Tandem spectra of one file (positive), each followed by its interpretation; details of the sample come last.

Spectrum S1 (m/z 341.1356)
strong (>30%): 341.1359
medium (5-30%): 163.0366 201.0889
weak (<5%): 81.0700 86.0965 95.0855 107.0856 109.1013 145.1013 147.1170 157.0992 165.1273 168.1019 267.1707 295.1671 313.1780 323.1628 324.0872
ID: By mass alone: 165.1273 C11H17O+, 147.1170 C11H15+, 145.1013 C11H13+, 109.1013 C8H13+, 107.0856 C8H11+, 95.0855 C7H11+, 86.0965 C5H12N+, 81.0700 C6H9+. Commonly read as 86.0965 (leucine or isoleucine immonium), though other structures fit. No confident formula. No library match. Elutes at 259 s.

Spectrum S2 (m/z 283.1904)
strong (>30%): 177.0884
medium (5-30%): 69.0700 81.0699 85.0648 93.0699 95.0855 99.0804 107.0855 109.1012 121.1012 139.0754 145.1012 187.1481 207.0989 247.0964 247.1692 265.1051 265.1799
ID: Likely formula C16H26O4 ([M+H]+, ion C16H27O4+). Some main peaks are unassigned, so the spectrum may be mixed. Elutes at 260 s.

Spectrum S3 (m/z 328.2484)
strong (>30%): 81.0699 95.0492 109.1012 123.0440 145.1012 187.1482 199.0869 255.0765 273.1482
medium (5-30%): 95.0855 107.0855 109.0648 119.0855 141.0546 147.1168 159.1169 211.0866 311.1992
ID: Ion formula C18H34NO4+; adduct and structure open. This scan alone may not settle the call. (p = 0.94). Elutes at 261 s.
Fragment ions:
  81.0699: C6H9+
  95.0492: C6H7O+
  95.0855: C7H11+
  107.0855: C8H11+
  109.0648: C7H9O+
  109.1012: C8H13+
  119.0855: C9H11+
  123.0440: C7H7O2+
  141.0546: C7H9O3+
  145.1012: C11H13+
  147.1168: C11H15+
  159.1169: C12H15+

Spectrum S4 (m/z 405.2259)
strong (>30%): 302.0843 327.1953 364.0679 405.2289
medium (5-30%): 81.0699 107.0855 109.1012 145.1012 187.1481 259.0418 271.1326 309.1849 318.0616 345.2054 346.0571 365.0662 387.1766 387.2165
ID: Likely formula C23H32O6 ([M+H]+, ion C23H33O6+). This scan alone may not settle the call. (p = 0.79). Elutes at 262 s.
Fragment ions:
  81.0699: C6H9+
  107.0855: C8H11+
  109.1012: C8H13+
  145.1012: C11H13+
  187.1481: C14H19+
  271.1326: C17H19O3+
  309.1849: C21H25O2+
  327.1953: C21H27O3+
  345.2054: C21H29O4+
  387.2165: C23H31O5+
  405.2289: C23H33O6+ (precursor)

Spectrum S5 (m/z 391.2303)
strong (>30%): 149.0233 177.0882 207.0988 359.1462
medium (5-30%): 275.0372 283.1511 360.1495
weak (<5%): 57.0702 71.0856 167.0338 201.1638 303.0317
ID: Best ion formula, uncertain: C15H31N6O6+. Elutes at 262 s.

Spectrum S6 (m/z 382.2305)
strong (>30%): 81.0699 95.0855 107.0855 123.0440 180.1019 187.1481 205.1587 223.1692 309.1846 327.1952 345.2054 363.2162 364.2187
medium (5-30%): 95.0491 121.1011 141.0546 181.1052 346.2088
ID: Ion formula C21H33O6+; adduct and structure open. What was isolated is the M+1 isotope of that ion. (p = 0.90). Elutes at 263 s.

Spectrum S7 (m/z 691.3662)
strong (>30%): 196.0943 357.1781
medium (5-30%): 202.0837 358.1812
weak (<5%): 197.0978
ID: Best ion formula, uncertain: C36H52N4NaO8+. Class: Carboxylic acids and derivatives. (p = 0.67). Elutes at 264 s.
Fragment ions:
  196.0943: C8H15NNaO3+
  202.0837: C10H13NNaO2+
  357.1781: C18H26N2NaO4+

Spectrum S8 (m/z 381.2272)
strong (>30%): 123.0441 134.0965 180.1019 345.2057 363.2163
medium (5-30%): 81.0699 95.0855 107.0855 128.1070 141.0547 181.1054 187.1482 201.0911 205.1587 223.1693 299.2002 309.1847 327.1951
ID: Likely formula C21H32O6 ([M+H]+, ion C21H33O6+). (p = 0.96). Elutes at 265 s.
Fragment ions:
  81.0699: C6H9+
  95.0855: C7H11+
  107.0855: C8H11+
  123.0441: C7H7O2+
  141.0547: C7H9O3+
  187.1482: C14H19+
  201.0911: C13H13O2+
  205.1587: C14H21O+
  223.1693: C14H23O2+
  299.2002: C20H27O2+
  309.1847: C21H25O2+
  327.1951: C21H27O3+
  345.2057: C21H29O4+
  363.2163: C21H31O5+

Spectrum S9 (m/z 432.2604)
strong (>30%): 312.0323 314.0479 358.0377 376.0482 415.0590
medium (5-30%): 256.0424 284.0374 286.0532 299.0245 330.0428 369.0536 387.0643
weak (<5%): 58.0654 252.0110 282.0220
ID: Ion formula C22H34N5O4+; adduct and structure open. This scan alone may not settle the call. Some main peaks are unassigned, so the spectrum may be mixed. Elutes at 265 s.

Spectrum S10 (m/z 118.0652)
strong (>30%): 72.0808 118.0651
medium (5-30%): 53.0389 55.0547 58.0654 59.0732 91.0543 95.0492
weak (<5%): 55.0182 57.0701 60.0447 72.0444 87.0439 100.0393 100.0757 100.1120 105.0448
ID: Best ion formula, uncertain: C8H8N+. Elutes at 266 s.

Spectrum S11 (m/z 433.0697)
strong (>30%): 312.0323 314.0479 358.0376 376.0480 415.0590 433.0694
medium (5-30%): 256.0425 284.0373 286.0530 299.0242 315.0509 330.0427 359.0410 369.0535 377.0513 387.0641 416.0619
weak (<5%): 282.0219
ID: Likely iron adduct ion: FeC18H21N2O7+. (p = 0.57). Elutes at 267 s.

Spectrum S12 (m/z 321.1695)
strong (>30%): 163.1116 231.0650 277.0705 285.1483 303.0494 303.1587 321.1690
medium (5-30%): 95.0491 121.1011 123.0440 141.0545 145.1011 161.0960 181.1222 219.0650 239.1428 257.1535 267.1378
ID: Likely formula C18H24O5 ([M+H]+, ion C18H25O5+). (p = 0.89). Elutes at 267 s.
Fragment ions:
  95.0491: C6H7O+
  123.0440: C7H7O2+
  141.0545: C7H9O3+
  145.1011: C11H13+
  161.0960: C11H13O+
  163.1116: C11H15O+
  181.1222: C11H17O2+
  219.0650: C12H11O4+
  239.1428: C17H19O+
  257.1535: C17H21O2+
  267.1378: C18H19O2+
  285.1483: C18H21O3+
  303.1587: C18H23O4+
  321.1690: C18H25O5+ (precursor)

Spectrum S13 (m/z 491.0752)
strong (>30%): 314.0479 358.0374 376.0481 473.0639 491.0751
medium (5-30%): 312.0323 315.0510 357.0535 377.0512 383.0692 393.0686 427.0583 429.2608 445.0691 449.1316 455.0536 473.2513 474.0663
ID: Mass differences fit H2O to 473.0639, 2 H2O to 455.0536, CH2O2 to 445.0691, CH2O2 + H2O to 427.0583. Formula candidates: C21H19N2O10S+ (80% of fragment height). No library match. Elutes at 268 s.

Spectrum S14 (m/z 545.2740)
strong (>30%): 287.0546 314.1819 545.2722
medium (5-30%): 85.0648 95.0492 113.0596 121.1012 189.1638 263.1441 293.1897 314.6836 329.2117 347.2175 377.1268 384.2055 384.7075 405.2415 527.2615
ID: Best ion formula, uncertain: C30H41O9+. (p = 0.87). Elutes at 269 s.
Fragment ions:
  85.0648: C5H9O+
  95.0492: C6H7O+
  113.0596: C6H9O2+
  189.1638: C14H21+
  287.0546: C15H11O6+
  293.1897: C21H25O+
  329.2117: C21H29O3+
  405.2415: C27H33O3+
  545.2722: C30H41O9+ (precursor)

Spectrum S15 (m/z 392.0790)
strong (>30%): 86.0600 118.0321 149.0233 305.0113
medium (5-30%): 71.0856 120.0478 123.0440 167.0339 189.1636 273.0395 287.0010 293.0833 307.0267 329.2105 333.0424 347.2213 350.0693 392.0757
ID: Likely formula C18H17NO7S ([M+H]+, ion C18H18NO7S+). (p = 0.74). Elutes at 269 s.
Fragment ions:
  71.0856: C5H11+
  86.0600: C4H8NO+
  118.0321: C4H8NOS+
  120.0478: C4H10NOS+
  123.0440: C7H7O2+
  149.0233: C8H5O3+
  167.0339: C8H7O4+
  273.0395: C14H9O6+
  293.0833: C15H17O4S+
  305.0113: C14H9O6S+
  307.0267: C14H11O6S+
  333.0424: C16H13O6S+
  350.0693: C16H16NO6S+
  392.0757: C18H18NO7S+ (precursor)

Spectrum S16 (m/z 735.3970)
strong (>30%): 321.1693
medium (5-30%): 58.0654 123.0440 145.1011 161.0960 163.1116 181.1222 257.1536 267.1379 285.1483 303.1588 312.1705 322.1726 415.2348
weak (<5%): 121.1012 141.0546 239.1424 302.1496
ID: By mass alone: 163.1116 C11H15O+, 145.1011 C11H13+, 123.0440 C7H7O2+, 58.0654 C3H8N+. No confident formula. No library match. Elutes at 271 s.

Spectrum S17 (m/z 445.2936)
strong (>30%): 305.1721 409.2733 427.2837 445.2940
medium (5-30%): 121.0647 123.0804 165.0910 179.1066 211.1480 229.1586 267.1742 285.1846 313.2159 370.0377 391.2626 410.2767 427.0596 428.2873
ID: Likely formula C27H40O5 ([M+H]+, ion C27H41O5+). (p = 0.75). Elutes at 272 s.
Fragment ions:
  121.0647: C8H9O+
  123.0804: C8H11O+
  165.0910: C10H13O2+
  179.1066: C11H15O2+
  211.1480: C16H19+
  229.1586: C16H21O+
  267.1742: C19H23O+
  285.1846: C19H25O2+
  313.2159: C21H29O2+
  391.2626: C27H35O2+
  409.2733: C27H37O3+
  427.2837: C27H39O4+
  445.2940: C27H41O5+ (precursor)

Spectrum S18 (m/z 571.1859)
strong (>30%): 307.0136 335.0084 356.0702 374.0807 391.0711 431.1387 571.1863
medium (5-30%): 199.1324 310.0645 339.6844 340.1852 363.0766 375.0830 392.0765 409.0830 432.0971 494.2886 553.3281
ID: Formula candidates: C27H31N4O8S+ (84% of fragment height). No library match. Elutes at 273 s.

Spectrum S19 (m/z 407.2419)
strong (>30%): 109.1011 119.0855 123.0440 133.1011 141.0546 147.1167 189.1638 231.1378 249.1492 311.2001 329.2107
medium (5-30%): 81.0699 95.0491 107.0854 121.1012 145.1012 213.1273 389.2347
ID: Likely formula C23H34O6 ([M+H]+, ion C23H35O6+). (p = 0.80). Elutes at 273 s.
Fragment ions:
  81.0699: C6H9+
  95.0491: C6H7O+
  107.0854: C8H11+
  109.1011: C8H13+
  119.0855: C9H11+
  123.0440: C7H7O2+
  133.1011: C10H13+
  141.0546: C7H9O3+
  145.1012: C11H13+
  147.1167: C11H15+
  189.1638: C14H21+
  213.1273: C15H17O+
  231.1378: C15H19O2+
  249.1492: C15H21O3+
  311.2001: C21H27O2+
  329.2107: C21H29O3+

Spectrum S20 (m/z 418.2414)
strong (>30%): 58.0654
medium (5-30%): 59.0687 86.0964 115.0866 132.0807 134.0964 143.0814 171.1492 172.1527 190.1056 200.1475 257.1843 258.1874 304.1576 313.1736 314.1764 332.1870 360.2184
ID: By mass alone: 171.1492 C9H19N2O+, 143.0814 C6H11N2O2+, 134.0964 C9H12N+, 132.0807 C9H10N+, 115.0866 C5H11N2O+, 86.0964 C5H12N+, 58.0654 C3H8N+. No confident formula. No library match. Elutes at 274 s.

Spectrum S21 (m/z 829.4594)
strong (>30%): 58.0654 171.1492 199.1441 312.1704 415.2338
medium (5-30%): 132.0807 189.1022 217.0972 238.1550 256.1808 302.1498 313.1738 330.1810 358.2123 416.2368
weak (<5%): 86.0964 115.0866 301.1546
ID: Best ion formula, uncertain: C44H61N8O8+. (p = 0.81). Elutes at 274 s.
Fragment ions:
  58.0654: C3H8N+
  86.0964: C5H12N+
  115.0866: C5H11N2O+
  132.0807: C9H10N+
  171.1492: C9H19N2O+
  189.1022: C11H13N2O+
  199.1441: C10H19N2O2+
  217.0972: C12H13N2O2+
  238.1550: C12H20N3O2+
  256.1808: C16H22N3+
  302.1498: C16H20N3O3+
  312.1704: C18H22N3O2+
  330.1810: C18H24N3O3+
  358.2123: C20H28N3O3+

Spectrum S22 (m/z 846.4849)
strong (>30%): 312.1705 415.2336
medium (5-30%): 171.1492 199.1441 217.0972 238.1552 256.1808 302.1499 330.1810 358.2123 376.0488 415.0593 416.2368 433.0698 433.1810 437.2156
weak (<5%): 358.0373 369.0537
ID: [2M+NH4]+ of C22H30N4O4; probably Tentoxin, CC(C)CC1NC(=O)C(C)N(C)C(=O)CNC(=O)C(=Cc2ccccc2)N(C)C1=O or a near isomer. This ion alone may not settle the call. (p = 0.73). Elutes at 275 s.
Fragment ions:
  171.1492: C9H19N2O+
  199.1441: C10H19N2O2+
  217.0972: C12H13N2O2+
  238.1552: C12H20N3O2+
  256.1808: C16H22N3+
  302.1499: C16H20N3O3+
  312.1705: C18H22N3O2+
  330.1810: C18H24N3O3+
  358.2123: C20H28N3O3+
  433.1810: C30H25O3+

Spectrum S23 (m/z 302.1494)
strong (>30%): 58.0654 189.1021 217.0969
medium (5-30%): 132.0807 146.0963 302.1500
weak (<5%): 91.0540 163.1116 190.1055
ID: Likely formula C16H19N3O3 ([M+H]+, ion C16H20N3O3+). (p = 0.74). Elutes at 275 s.
Fragment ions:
  58.0654: C3H8N+
  132.0807: C9H10N+
  146.0963: C10H12N+
  163.1116: C11H15O+
  189.1021: C11H13N2O+
  217.0969: C12H13N2O2+
  302.1500: C16H20N3O3+ (precursor)
Ranked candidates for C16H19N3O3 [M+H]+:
  CC1C(=O)N(C)C(=Cc2ccccc2)C(=O)NCC(=O)N1C (in silico): 0.15
  other: 0.85

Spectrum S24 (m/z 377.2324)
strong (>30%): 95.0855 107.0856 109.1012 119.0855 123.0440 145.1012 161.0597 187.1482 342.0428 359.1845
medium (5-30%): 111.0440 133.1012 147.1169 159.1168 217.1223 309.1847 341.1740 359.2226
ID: Likely formula C22H32O5 ([M+H]+, ion C22H33O5+). Class: Prenol lipids. (p = 0.83). Elutes at 276 s.
Fragment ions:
  95.0855: C7H11+
  107.0856: C8H11+
  109.1012: C8H13+
  111.0440: C6H7O2+
  119.0855: C9H11+
  123.0440: C7H7O2+
  133.1012: C10H13+
  145.1012: C11H13+
  147.1169: C11H15+
  159.1168: C12H15+
  161.0597: C10H9O2+
  187.1482: C14H19+
  217.1223: C14H17O2+
  309.1847: C21H25O2+
  359.2226: C22H31O4+

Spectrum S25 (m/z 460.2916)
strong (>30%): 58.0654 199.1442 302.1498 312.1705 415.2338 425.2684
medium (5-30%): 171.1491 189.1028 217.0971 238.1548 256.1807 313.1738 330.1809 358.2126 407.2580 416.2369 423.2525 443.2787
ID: Mass differences fit C2H7N to 415.2338. By mass alone: 171.1491 C9H19N2O+, 58.0654 C3H8N+. Formula candidates: C24H38N5O4+ (78% of fragment height). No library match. Elutes at 276 s.

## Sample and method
Organism: Alternaria
MS platform: Q Exactive
Study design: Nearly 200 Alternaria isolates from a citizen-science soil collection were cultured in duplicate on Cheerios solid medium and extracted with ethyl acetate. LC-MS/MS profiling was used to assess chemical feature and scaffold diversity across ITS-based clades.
Material: fungal culture extract
Time: 3 weeks
Extract: ethyl acetate
Method: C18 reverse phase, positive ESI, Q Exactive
Study: Chemical and Genetic Fungal Diversity
Tags: LCMS, ALTERNARIA
